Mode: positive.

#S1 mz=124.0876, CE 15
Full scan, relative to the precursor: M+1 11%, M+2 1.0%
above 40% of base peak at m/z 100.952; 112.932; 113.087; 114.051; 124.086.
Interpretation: Tentative composition C6H10N3+. A better scan would help confirm this. Much of the strong signal is not assigned to this ion. Observed at 739 s.

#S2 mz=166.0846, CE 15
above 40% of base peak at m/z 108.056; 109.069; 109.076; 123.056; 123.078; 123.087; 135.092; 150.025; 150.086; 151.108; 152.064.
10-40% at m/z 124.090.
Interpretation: Tentative composition C7H13NNaO2+. Another ion of the same compound would help confirm this. Much of the strong signal is not assigned to this ion. The spectrum may be mixed. Observed at 748 s.

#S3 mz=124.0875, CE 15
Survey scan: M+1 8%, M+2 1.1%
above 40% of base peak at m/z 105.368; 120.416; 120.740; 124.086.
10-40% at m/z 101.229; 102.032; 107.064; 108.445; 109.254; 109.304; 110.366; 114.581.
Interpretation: The ion is C6H10N3+. A better scan would help confirm this. Much of the strong signal is not assigned to this ion. Observed at 759 s.

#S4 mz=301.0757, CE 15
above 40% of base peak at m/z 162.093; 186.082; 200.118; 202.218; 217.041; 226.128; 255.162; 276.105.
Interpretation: The ion is C18H15NaOP+. Another ion of the same compound would help confirm this. Much of the strong signal is not assigned to this ion. The spectrum may be mixed. Observed at 692 s.

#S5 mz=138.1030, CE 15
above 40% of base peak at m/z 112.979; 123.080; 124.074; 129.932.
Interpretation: Tentative composition C7H12N3+. A better scan would help confirm this. Much of the strong signal is not assigned to this ion. The spectrum may be mixed. Observed at 745 s.

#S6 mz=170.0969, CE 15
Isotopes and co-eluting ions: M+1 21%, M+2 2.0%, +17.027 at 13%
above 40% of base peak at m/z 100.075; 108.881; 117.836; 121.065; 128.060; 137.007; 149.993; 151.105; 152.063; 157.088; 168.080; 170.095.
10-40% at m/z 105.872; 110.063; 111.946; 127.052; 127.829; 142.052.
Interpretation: Tentative composition C12H12N+. A better scan would help confirm this. Much of the strong signal is not assigned to this ion. Observed at 751 s.

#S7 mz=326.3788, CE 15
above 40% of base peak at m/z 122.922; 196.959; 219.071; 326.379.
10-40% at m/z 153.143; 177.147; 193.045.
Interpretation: Tentative composition C22H48N+. A better scan would help confirm this. Much of the strong signal is not assigned to this ion. The spectrum may be mixed. Observed at 730 s.

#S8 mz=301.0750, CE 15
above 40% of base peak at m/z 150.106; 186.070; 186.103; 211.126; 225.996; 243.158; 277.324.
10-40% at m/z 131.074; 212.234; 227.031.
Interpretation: The ion is C18H15NaOP+. Another ion of the same compound would help confirm this. Much of the strong signal is not assigned to this ion. The spectrum may be mixed. Observed at 653 s.

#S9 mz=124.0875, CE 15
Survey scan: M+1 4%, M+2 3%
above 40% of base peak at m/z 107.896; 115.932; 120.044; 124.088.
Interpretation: The ion is C6H10N3+. A better scan would help confirm this. Observed at 651 s.

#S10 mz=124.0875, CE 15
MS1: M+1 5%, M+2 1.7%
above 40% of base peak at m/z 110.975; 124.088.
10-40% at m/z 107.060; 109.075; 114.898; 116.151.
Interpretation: Tentative composition C6H10N3+. A better scan would help confirm this. Observed at 684 s.

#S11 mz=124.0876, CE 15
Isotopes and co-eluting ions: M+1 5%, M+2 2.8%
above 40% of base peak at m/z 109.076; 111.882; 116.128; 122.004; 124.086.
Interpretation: The ion is C6H10N3+. A better scan would help confirm this. Much of the strong signal is not assigned to this ion. Observed at 620 s.

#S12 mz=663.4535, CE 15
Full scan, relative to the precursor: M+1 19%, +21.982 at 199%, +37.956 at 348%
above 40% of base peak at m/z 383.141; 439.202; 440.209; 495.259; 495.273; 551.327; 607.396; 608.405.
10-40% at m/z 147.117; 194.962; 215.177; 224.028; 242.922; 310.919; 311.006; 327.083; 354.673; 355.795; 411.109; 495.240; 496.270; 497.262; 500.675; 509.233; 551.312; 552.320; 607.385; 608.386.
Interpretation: Tentative composition C42H64O4P+. Much of the strong signal is not assigned to this ion. Observed at 689 s.

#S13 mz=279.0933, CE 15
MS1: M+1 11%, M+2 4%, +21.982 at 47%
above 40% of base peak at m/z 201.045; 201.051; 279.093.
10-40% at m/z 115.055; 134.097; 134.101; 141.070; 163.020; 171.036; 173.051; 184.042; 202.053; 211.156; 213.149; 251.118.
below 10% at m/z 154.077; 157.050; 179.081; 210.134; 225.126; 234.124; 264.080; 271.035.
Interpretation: The ion is C18H16OP+. Observed at 717 s.

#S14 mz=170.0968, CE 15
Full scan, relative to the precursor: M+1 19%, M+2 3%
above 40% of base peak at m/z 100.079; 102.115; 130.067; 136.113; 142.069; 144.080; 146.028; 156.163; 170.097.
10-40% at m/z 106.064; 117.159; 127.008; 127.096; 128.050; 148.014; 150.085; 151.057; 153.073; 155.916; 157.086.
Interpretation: Tentative composition C12H12N+. A better scan would help confirm this. Much of the strong signal is not assigned to this ion. Observed at 643 s.

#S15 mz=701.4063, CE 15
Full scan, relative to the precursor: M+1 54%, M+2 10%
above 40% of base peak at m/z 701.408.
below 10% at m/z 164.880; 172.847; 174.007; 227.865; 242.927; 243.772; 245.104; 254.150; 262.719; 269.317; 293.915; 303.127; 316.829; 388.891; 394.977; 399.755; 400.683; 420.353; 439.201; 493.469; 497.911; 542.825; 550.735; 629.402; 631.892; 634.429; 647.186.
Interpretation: Tentative composition C42H63KO4P+. Another ion of the same compound would help confirm this. Observed at 687 s.

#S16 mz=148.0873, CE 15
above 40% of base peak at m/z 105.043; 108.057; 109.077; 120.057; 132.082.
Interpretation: Tentative composition C8H10N3+. A better scan would help confirm this. The spectrum may be mixed. Observed at 721 s.

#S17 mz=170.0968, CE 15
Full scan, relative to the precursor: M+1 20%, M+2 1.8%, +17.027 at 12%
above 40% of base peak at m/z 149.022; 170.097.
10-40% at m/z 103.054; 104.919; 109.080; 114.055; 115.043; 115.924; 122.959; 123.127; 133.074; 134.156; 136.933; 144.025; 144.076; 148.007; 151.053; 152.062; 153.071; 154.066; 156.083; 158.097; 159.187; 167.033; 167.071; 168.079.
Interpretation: Tentative composition C12H12N+. A better scan would help confirm this. Much of the strong signal is not assigned to this ion. Observed at 676 s.

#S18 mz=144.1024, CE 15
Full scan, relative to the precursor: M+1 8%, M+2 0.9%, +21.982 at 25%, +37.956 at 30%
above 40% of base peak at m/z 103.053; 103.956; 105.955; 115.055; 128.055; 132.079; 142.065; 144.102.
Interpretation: Tentative composition C7H14NO2+. A better scan would help confirm this. Much of the strong signal is not assigned to this ion. Observed at 652 s.

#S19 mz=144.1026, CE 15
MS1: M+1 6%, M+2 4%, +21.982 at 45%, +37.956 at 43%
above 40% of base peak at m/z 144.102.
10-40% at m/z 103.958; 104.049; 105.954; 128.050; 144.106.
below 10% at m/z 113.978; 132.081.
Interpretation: Tentative composition C7H14NO2+. A better scan would help confirm this. Observed at 684 s.

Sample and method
Mass spectrometer: Waters SYNAPT G2-S
